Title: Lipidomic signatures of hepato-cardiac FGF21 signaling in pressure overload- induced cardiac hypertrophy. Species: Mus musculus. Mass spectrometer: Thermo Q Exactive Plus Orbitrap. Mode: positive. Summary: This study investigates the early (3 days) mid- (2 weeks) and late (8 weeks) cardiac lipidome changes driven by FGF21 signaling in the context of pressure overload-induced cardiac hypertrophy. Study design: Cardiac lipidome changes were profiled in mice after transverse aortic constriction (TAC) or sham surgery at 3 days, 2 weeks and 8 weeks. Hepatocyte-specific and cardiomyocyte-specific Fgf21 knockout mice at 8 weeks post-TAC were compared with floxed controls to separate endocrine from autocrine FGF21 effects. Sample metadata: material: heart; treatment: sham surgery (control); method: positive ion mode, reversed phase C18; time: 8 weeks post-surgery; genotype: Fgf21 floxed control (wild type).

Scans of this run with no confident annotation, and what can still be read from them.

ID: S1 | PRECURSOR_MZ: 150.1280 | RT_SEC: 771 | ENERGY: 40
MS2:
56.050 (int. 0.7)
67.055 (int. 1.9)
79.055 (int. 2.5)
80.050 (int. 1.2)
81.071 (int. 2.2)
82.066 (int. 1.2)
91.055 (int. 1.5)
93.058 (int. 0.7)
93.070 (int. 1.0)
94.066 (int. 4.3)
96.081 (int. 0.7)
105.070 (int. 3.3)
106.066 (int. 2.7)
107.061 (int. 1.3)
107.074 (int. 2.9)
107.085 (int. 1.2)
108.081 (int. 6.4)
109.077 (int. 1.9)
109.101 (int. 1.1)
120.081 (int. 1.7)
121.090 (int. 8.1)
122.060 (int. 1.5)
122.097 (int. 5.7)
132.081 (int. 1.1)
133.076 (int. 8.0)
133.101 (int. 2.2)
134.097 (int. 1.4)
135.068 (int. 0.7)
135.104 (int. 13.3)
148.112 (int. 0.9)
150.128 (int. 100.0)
Losses from the precursor: NH3 to 133.101, C3H6 to 108.081, C2H7N to 105.070, C4H8 to 94.066. Low-mass fragments fit 133.101 C10H13+, 109.101 C8H13+, 108.081 C7H10N+, 107.085 C8H11+, 106.066 C7H8N+, 105.070 C8H9+, 96.081 C6H10N+, 94.066 C6H8N+, 93.070 C7H9+, 91.055 C7H7+, 82.066 C5H8N+, 81.071 C6H9+, 80.050 C5H6N+, 79.055 C6H7+, 67.055 C5H7+, 56.050 C3H6N+.

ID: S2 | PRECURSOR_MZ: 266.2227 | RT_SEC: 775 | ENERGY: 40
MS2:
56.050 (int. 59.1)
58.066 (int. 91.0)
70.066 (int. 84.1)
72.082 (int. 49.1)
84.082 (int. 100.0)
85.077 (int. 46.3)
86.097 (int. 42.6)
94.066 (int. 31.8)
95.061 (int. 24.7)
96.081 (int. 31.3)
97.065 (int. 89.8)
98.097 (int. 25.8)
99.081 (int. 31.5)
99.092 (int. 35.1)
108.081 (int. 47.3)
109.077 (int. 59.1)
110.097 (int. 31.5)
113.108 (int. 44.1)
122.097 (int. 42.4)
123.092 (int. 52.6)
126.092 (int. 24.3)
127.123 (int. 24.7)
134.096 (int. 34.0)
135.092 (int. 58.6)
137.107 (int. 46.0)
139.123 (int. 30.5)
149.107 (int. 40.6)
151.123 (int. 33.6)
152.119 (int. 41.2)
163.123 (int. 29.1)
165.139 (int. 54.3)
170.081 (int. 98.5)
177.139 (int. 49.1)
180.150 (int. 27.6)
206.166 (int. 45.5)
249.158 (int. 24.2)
Low-mass fragments fit 165.139 C10H17N2+, 152.119 C8H14N3+, 149.107 C9H13N2+, 139.123 C8H15N2+, 127.123 C7H15N2+, 126.092 C7H12NO+, 123.092 C7H11N2+, 113.108 C6H13N2+, 110.097 C7H12N+, 109.077 C6H9N2+, 108.081 C7H10N+, 99.092 C5H11N2+, 99.081 C6H11O+, 98.097 C6H12N+, 97.065 C6H9O+, 96.081 C6H10N+, 95.061 C5H7N2+, 94.066 C6H8N+, 86.097 C5H12N+, 85.077 C4H9N2+, 84.082 C5H10N+, 72.082 C4H10N+, 70.066 C4H8N+, 58.066 C3H8N+, 56.050 C3H6N+. The spectrum may be mixed.

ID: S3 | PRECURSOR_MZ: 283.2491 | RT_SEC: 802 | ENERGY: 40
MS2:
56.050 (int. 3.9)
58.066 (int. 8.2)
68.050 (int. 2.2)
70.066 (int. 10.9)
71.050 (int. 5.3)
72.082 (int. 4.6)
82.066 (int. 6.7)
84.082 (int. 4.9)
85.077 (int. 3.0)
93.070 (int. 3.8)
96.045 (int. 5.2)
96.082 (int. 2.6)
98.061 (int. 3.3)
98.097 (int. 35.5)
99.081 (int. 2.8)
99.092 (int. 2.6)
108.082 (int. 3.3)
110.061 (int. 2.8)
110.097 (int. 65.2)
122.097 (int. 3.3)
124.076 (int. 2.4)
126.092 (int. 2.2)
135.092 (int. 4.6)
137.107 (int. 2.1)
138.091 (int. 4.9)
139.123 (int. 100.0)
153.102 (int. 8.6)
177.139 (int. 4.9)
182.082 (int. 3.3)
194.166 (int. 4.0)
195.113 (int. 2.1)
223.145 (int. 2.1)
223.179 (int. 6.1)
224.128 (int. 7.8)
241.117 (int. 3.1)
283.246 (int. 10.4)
Low-mass fragments fit 139.123 C8H15N2+, 110.097 C7H12N+, 98.097 C6H12N+, 96.045 C5H6NO+, 82.066 C5H8N+, 71.050 C4H7O+, 70.066 C4H8N+, 58.066 C3H8N+. Formula candidates: C15H31N4O+ (score 0.35, explains 85%). The spectrum may be mixed.

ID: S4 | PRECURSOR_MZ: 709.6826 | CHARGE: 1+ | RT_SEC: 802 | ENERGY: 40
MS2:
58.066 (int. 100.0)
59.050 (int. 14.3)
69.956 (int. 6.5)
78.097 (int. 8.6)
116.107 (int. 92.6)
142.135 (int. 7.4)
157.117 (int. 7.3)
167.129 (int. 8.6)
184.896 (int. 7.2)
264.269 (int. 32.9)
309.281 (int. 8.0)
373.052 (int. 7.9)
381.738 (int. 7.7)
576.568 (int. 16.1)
Low-mass fragments fit 142.135 C7H16N3+, 59.050 C3H7O+, 58.066 C3H8N+.

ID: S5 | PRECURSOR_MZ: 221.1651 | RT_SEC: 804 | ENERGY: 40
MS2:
58.066 (int. 13.1) "C3H8N+ (C10H13NO lost)"
70.066 (int. 11.3) "C4H8N+ (C9H13NO lost)"
84.082 (int. 9.3) "C5H10N+ (C8H11NO lost)"
94.066 (int. 6.5) "C6H8N+ (C7H13NO lost)"
95.061 (int. 13.3) "C5H7N2+ (C8H14O lost)"
108.081 (int. 8.4) "C7H10N+ (C6H11NO lost)"
109.077 (int. 5.0) "C6H9N2+ (C7H12O lost)"
110.097 (int. 8.4) "C7H12N+ (C6H9NO lost)"
120.081 (int. 8.1)
121.089 (int. 12.1) "C8H11N+•"
122.097 (int. 6.7)
134.097 (int. 6.0)
135.092 (int. 15.1)
136.076 (int. 5.1) "C8H10NO+ (C5H11N lost)"
136.112 (int. 6.4) "C9H14N+ (C4H7NO lost)"
137.107 (int. 19.4) "C8H13N2+ (C5H8O lost)"
138.092 (int. 6.6) "C8H12NO+ (C5H9N lost)"
138.115 (int. 5.7)
147.091 (int. 6.9)
148.087 (int. 17.9)
148.100 (int. 11.3) "C9H12N2+•"
148.112 (int. 5.3) "C10H14N+ (C3H7NO lost)"
149.107 (int. 10.6) "C9H13N2+ (C4H8O lost)"
150.115 (int. 6.2) "C9H14N2+•"
152.107 (int. 6.6) "C9H14NO+ (C4H7N lost)"
161.106 (int. 14.3)
162.115 (int. 29.7) "C10H14N2+•"
163.087 (int. 8.6) "C9H11N2O+ (C4H10 lost)"
163.123 (int. 29.2)
164.094 (int. 8.1) "C9H12N2O+•"
164.107 (int. 16.5) "C10H14NO+ (C3H7N lost)"
164.119 (int. 11.9)
176.107 (int. 5.2)
178.123 (int. 11.2) "C11H16NO+ (C2H5N lost)"
179.118 (int. 33.2)
221.166 (int. 100.0) "C13H21N2O+ precursor"
Tentative composition C13H21N2O+. Another ion of the same compound would help confirm this.

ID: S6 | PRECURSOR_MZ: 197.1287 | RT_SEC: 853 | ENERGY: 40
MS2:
56.050 (int. 27.6) "C3H6N+ (C7H11NO2 lost)"
58.066 (int. 55.7) "C3H8N+ (C7H9NO2 lost)"
70.066 (int. 62.3) "C4H8N+ (C6H9NO2 lost)"
72.082 (int. 90.2) "C4H10N+ (C6H7NO2 lost)"
82.066 (int. 14.8) "C5H8N+ (C5H9NO2 lost)"
84.081 (int. 45.6) "C5H10N+ (C5H7NO2 lost)"
96.081 (int. 12.7) "C6H10N+ (C4H7NO2 lost)"
99.092 (int. 30.6) "C5H11N2+ (C5H6O2 lost)"
108.081 (int. 17.6) "C7H10N+ (C3H7NO2 lost)"
110.061 (int. 26.0) "C6H8NO+ (C4H9NO lost)"
110.097 (int. 52.4) "C7H12N+ (C3H5NO2 lost)"
111.045 (int. 16.7) "C6H7O2+ (C4H10N2 lost)"
111.081 (int. 47.7) "C7H11O+ (C3H6N2O lost)"
112.076 (int. 21.3) "C6H10NO+ (C4H7NO lost)"
122.097 (int. 15.6)
123.080 (int. 15.9) "C8H11O+ (C2H6N2O lost)"
124.112 (int. 19.5) "C8H14N+ (C2H3NO2 lost)"
125.096 (int. 34.1) "C8H13O+ (C2H4N2O lost)"
126.092 (int. 37.3) "C7H12NO+ (C3H5NO lost)"
136.052 (int. 14.6) "C8H8O2+•"
136.112 (int. 41.0) "C9H14N+ (CH3NO2 lost)"
137.096 (int. 11.3) "C9H13O+ (CH4N2O lost)"
137.107 (int. 12.7) "C8H13N2+ (C2H4O2 lost)"
138.091 (int. 11.7) "C8H12NO+ (C2H5NO lost)"
140.107 (int. 100.0) "C8H14NO+ (C2H3NO lost)"
150.128 (int. 16.4)
151.075 (int. 31.2) "C9H11O2+ (CH6N2 lost)"
154.063 (int. 49.1)
154.123 (int. 66.1) "C9H16NO+ (HNCO lost)"
169.086 (int. 24.4)
179.154 (int. 90.8)
180.102 (int. 14.4) "C10H14NO2+ (NH3 lost)"
180.138 (int. 48.1)
180.174 (int. 13.3)
182.057 (int. 24.4)
197.128 (int. 79.0) "C10H17N2O2+ precursor"
C10H17N2O2+; most likely C10H16N2O2 as [M+H]+. No structure assigned. The spectrum may be mixed.

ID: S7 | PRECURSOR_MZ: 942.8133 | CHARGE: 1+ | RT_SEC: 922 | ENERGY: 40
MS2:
99.081 (int. 7.9) "C6H11O+"
116.107 (int. 100.0)
242.186 (int. 2.7)
Tentative composition C59H108NO7+.

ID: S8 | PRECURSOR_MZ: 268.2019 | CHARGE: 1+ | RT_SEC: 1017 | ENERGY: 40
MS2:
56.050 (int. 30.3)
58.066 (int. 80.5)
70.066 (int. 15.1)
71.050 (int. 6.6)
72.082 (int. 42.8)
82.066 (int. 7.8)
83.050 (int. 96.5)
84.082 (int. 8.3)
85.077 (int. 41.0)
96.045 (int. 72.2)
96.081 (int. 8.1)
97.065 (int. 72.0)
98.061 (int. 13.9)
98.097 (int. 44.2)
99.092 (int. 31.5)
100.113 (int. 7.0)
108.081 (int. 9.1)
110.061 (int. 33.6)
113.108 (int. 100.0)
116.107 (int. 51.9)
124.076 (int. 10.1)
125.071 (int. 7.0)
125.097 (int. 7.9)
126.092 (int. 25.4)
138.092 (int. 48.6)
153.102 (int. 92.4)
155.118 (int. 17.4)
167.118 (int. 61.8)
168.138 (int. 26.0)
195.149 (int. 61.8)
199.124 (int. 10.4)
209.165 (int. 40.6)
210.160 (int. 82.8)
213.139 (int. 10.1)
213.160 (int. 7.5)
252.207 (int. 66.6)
Low-mass fragments fit 125.097 C8H13O+, 124.076 C7H10NO+, 116.107 C6H14NO+, 113.108 C6H13N2+, 110.061 C6H8NO+, 108.081 C7H10N+, 100.113 C6H14N+, 99.092 C5H11N2+, 98.097 C6H12N+, 98.061 C5H8NO+, 97.065 C6H9O+, 96.081 C6H10N+, 96.045 C5H6NO+, 85.077 C4H9N2+, 84.082 C5H10N+, 83.050 C5H7O+, 82.066 C5H8N+, 72.082 C4H10N+, 71.050 C4H7O+, 70.066 C4H8N+, 58.066 C3H8N+, 56.050 C3H6N+. Formula candidates: C14H26N3O2+ (score 0.38, explains 81%). The spectrum may be mixed.

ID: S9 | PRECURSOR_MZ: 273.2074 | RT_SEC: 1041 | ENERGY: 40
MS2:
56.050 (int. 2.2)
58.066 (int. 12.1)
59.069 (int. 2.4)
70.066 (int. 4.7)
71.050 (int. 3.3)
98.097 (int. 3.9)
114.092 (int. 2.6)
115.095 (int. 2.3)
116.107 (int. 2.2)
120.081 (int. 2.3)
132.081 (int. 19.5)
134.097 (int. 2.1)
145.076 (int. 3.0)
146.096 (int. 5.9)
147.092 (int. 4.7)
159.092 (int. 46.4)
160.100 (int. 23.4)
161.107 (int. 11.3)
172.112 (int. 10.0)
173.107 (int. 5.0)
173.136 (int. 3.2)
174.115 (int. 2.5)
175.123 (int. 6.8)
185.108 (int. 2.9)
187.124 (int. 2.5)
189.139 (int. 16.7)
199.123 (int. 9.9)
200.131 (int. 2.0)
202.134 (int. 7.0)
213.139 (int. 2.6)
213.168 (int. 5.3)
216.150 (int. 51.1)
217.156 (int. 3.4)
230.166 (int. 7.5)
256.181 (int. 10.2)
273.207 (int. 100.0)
Losses from the precursor: NH3 to 256.181. Low-mass fragments fit 172.112 C12H14N+, 145.076 C9H9N2+, 132.081 C9H10N+, 98.097 C6H12N+, 71.050 C4H7O+, 70.066 C4H8N+, 58.066 C3H8N+.

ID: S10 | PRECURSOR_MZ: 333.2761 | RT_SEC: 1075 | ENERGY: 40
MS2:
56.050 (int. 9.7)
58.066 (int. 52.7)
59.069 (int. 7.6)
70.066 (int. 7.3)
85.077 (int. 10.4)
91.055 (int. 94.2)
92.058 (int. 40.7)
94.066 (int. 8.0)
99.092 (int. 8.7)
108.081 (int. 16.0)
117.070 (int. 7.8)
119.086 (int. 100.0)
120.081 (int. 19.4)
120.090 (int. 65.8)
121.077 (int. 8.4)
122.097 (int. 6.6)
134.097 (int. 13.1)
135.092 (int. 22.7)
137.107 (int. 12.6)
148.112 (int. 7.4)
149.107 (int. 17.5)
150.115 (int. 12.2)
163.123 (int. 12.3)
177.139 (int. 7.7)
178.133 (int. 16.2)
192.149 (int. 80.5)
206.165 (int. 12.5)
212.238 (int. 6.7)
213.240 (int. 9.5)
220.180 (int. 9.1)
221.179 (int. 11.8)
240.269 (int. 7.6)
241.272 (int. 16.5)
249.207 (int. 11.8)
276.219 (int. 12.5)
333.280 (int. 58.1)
Low-mass fragments fit 121.077 C7H9N2+, 119.086 C9H11+, 117.070 C9H9+, 108.081 C7H10N+, 99.092 C5H11N2+, 94.066 C6H8N+, 91.055 C7H7+, 85.077 C4H9N2+, 70.066 C4H8N+, 58.066 C3H8N+, 56.050 C3H6N+. The spectrum may be mixed.

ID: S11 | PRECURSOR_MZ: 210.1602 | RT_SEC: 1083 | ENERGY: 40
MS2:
55.055 (int. 9.8) "C4H7+ (C7H13N3O lost)"
56.050 (int. 22.8) "C3H6N+ (C8H14N2O lost)"
58.066 (int. 52.3) "C3H8N+ (C8H12N2O lost)"
70.066 (int. 10.8) "C4H8N+ (C7H12N2O lost)"
72.082 (int. 5.3) "C4H10N+ (C7H10N2O lost)"
79.055 (int. 4.4) "C6H7+ (C5H13N3O lost)"
81.058 (int. 7.5)
82.066 (int. 4.9) "C5H8N+ (C6H12N2O lost)"
84.081 (int. 34.8) "C5H10N+ (C6H10N2O lost)"
85.077 (int. 8.1) "C4H9N2+ (C7H11NO lost)"
96.045 (int. 4.3) "C5H6NO+ (C6H14N2 lost)"
96.081 (int. 41.9) "C6H10N+ (C5H10N2O lost)"
97.077 (int. 4.2) "C5H9N2+ (C6H11NO lost)"
97.089 (int. 4.4)
98.097 (int. 21.9) "C6H12N+ (C5H8N2O lost)"
108.081 (int. 6.0) "C7H10N+ (C4H10N2O lost)"
110.097 (int. 8.2) "C7H12N+ (C4H8N2O lost)"
111.091 (int. 4.9)
122.097 (int. 6.6)
124.076 (int. 4.3) "C7H10NO+ (C4H10N2 lost)"
124.112 (int. 4.8) "C8H14N+ (C3H6N2O lost)"
125.108 (int. 7.0) "C7H13N2+ (C4H7NO lost)"
126.092 (int. 8.0) "C7H12NO+ (C4H8N2 lost)"
138.090 (int. 5.0)
138.126 (int. 41.7)
139.123 (int. 10.3) "C8H15N2+ (C3H5NO lost)"
141.139 (int. 8.3) "C8H17N2+ (C3H3NO lost)"
150.089 (int. 21.5)
152.105 (int. 4.3)
153.102 (int. 8.9)
153.136 (int. 100.0)
167.117 (int. 4.7)
167.151 (int. 11.1)
168.099 (int. 4.8)
193.166 (int. 5.1)
210.158 (int. 11.2)
The ion is C11H20N3O+. Another ion of the same compound would help confirm this. The spectrum may be mixed.
